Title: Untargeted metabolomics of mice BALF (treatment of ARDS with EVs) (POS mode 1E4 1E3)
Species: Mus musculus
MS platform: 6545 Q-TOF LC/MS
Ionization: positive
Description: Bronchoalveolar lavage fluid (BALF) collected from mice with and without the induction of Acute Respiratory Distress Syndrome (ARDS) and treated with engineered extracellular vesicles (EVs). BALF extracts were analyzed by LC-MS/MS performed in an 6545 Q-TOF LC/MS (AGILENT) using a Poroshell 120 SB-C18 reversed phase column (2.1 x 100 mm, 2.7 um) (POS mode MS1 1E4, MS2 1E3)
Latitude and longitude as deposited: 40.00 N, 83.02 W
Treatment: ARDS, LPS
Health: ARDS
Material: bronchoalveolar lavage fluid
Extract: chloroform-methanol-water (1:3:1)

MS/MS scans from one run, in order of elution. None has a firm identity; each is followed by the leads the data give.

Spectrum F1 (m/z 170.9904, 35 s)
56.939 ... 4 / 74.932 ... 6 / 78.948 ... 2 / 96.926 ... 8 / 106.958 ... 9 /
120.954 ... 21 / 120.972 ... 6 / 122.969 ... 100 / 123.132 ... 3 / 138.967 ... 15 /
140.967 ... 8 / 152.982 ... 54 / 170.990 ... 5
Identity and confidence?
Likely inorganic or metal-containing ion.

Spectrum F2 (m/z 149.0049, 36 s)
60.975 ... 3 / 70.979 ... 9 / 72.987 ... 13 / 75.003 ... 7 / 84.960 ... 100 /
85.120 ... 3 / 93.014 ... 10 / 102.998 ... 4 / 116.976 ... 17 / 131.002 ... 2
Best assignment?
Likely inorganic or metal-containing ion.

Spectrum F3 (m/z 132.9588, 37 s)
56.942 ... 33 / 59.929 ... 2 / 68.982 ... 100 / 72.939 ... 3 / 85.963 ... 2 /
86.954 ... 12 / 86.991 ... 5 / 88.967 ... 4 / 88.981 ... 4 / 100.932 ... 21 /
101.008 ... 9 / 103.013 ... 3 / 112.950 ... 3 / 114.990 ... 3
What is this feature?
Likely inorganic or metal-containing ion.

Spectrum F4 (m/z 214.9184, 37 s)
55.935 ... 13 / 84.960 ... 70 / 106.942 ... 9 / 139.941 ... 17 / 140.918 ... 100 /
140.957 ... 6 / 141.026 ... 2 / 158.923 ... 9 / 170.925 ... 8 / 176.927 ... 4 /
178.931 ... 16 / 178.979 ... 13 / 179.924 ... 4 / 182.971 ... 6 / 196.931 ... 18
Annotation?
Likely inorganic or metal-containing ion.

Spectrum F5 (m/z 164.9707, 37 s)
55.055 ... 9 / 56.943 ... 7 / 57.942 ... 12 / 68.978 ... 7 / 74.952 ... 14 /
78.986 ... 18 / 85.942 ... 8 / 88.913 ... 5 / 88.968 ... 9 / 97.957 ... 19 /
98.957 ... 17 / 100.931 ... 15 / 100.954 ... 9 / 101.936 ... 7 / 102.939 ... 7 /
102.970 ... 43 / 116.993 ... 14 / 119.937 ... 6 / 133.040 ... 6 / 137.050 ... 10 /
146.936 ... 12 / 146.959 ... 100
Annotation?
Likely inorganic or metal-containing ion. This scan alone may not settle the call.

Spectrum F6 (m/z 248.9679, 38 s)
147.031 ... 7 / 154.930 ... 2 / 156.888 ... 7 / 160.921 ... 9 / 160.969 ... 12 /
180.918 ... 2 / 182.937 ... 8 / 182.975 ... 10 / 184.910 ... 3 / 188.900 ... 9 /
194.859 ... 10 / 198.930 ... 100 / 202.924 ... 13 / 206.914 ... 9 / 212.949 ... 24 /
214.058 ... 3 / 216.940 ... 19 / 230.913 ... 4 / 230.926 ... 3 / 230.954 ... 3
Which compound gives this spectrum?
Likely inorganic or metal-containing ion.

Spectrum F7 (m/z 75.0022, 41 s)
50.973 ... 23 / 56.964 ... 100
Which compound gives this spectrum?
Likely inorganic or metal-containing ion. This scan alone may not settle the call.

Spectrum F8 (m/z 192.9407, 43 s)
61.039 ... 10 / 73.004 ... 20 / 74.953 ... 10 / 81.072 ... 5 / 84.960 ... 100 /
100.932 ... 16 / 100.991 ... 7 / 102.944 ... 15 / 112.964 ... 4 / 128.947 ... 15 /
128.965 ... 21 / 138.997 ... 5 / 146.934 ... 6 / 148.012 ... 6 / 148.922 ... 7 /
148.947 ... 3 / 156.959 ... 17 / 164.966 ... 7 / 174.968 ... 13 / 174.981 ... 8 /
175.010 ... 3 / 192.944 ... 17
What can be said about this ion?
Likely inorganic or metal-containing ion.
